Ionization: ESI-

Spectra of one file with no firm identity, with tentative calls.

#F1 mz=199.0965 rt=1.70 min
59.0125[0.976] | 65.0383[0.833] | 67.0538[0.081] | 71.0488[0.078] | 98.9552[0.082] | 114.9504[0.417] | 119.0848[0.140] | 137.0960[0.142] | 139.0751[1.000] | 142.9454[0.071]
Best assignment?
Tentative composition C10H15O4-.

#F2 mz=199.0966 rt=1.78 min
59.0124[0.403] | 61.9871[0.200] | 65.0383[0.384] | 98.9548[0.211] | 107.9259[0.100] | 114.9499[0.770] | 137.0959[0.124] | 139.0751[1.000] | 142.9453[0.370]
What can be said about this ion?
Tentative composition C10H15O4-.

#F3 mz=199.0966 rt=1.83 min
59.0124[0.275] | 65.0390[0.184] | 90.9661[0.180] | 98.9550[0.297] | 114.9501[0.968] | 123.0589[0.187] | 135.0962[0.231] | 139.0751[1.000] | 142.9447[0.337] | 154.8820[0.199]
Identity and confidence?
Tentative composition C10H15O4-. Much of the strong signal is not assigned to this ion.

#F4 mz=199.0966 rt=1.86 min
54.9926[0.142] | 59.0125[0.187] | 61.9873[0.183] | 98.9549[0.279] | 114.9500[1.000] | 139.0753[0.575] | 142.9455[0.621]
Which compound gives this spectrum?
Tentative composition C10H15O4-. Much of the strong signal is not assigned to this ion.

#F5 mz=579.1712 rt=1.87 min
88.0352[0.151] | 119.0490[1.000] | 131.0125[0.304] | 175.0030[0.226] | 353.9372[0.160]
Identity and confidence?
Tentative composition C27H31O14-. This scan alone may not settle the call.

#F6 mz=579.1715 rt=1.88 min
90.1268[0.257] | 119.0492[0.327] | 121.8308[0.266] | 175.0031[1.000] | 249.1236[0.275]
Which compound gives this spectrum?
Composition C27H31O14-; not identified further.

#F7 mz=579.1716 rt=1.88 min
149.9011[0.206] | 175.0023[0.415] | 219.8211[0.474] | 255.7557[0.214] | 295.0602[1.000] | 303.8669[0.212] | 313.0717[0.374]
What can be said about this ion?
Tentative composition C27H31O14-.

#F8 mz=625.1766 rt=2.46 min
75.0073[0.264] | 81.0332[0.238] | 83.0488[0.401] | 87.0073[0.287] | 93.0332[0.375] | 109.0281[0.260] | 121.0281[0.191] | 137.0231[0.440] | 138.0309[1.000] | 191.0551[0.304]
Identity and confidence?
Composition C28H33O16-; not identified further.

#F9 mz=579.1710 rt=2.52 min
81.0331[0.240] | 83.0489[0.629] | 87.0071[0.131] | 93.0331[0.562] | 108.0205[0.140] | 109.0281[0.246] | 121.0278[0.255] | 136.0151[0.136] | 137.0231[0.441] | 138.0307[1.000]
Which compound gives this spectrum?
Composition C27H31O14-; not identified further.

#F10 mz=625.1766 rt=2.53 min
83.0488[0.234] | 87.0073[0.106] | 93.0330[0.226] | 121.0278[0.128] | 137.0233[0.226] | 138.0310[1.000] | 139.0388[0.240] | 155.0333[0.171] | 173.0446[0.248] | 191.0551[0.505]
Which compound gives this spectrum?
Composition C28H33O16-; not identified further.

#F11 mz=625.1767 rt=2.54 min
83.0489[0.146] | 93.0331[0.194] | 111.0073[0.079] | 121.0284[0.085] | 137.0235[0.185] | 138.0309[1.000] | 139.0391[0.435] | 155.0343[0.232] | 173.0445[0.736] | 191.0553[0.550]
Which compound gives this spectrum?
Composition C28H33O16-; not identified further.

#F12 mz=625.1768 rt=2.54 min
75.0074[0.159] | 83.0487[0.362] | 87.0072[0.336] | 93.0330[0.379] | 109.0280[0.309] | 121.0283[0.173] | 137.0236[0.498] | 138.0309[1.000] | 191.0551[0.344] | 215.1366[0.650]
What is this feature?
Likely O=C(OCC1OC(Oc2ccc(O)cc2COC(=O)C2(O)C(O)CCC(O)C2O)C(O)C(O)C1O)c1ccccc1 or a close isomer (C27H32O14, [M+HCOO]-).

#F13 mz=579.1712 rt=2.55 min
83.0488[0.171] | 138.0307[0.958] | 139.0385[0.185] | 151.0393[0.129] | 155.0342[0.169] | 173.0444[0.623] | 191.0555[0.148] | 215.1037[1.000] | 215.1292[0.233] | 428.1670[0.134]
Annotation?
Composition C27H31O14-; not identified further. Much of the strong signal is not assigned to this ion.

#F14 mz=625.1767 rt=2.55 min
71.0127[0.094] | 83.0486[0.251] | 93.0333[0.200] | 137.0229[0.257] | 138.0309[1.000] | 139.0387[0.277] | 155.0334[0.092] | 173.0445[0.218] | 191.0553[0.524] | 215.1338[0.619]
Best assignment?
Composition C28H33O16-; not identified further.

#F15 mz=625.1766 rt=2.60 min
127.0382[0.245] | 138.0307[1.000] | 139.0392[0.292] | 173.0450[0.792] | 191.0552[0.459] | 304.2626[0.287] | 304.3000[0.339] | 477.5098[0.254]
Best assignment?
Composition C28H33O16-; not identified further. Much of the strong signal is not assigned to this ion.

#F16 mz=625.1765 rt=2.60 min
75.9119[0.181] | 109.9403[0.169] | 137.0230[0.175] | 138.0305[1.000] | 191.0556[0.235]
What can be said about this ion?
Composition C28H33O16-; not identified further. Much of the strong signal is not assigned to this ion.

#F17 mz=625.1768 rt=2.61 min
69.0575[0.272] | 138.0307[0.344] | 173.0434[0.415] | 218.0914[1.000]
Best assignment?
Composition C28H33O16-; not identified further. This scan alone may not settle the call. Much of the strong signal is not assigned to this ion.

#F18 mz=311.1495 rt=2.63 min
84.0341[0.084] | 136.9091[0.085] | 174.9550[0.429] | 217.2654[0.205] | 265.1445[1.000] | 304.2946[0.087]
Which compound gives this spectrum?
Tentative composition C16H23O6-.
Annotated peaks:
265.1445 = C15H21O4-

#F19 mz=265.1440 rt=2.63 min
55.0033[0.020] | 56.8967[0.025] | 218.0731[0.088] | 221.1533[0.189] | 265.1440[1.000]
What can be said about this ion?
Tentative composition C15H21O4-.

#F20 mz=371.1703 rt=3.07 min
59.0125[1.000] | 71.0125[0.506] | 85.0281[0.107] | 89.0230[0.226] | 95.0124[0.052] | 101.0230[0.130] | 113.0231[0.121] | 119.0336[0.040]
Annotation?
C18H27O8-; most likely C18H28O8 as [M-H]-. No structure assigned.

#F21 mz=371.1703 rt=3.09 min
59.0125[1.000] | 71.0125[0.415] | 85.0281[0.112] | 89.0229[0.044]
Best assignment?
C18H27O8-; most likely C18H28O8 as [M-H]-. No structure assigned.

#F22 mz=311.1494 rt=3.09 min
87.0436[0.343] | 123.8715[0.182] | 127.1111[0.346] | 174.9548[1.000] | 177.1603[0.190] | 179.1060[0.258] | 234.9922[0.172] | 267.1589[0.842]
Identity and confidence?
Tentative composition C16H23O6-. Much of the strong signal is not assigned to this ion.

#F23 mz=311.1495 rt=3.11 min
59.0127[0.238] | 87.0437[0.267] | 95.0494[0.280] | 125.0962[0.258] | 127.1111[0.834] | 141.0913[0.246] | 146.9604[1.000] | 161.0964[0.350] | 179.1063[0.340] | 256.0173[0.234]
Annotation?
Tentative composition C16H23O6-. Much of the strong signal is not assigned to this ion.

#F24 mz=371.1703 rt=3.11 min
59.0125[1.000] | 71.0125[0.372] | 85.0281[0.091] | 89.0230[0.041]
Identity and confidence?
C18H27O8-; most likely C18H28O8 as [M-H]-. No structure assigned.

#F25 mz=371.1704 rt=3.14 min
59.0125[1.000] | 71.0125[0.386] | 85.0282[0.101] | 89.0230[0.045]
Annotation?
C18H27O8-; most likely C18H28O8 as [M-H]-. No structure assigned.

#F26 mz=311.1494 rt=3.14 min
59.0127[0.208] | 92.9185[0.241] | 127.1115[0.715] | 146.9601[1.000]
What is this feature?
Tentative composition C16H23O6-. This scan alone may not settle the call. Much of the strong signal is not assigned to this ion.

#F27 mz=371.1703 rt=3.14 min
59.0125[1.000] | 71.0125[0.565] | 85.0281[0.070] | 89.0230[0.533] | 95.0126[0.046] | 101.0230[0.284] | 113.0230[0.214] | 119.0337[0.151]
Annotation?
C18H27O8-; most likely C18H28O8 as [M-H]-. No structure assigned.

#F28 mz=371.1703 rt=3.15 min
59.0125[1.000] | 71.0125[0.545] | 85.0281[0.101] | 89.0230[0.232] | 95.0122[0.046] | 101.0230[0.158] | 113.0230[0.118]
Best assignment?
C18H27O8-; most likely C18H28O8 as [M-H]-. No structure assigned.

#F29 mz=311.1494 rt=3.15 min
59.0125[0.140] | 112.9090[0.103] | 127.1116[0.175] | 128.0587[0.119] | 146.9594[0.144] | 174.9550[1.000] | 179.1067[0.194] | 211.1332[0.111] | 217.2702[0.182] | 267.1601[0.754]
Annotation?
Tentative composition C16H23O6-. Much of the strong signal is not assigned to this ion.

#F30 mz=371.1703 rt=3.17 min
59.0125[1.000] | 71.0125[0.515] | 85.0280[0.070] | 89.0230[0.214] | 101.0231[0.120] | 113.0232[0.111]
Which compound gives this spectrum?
C18H27O8-; most likely C18H28O8 as [M-H]-. No structure assigned.
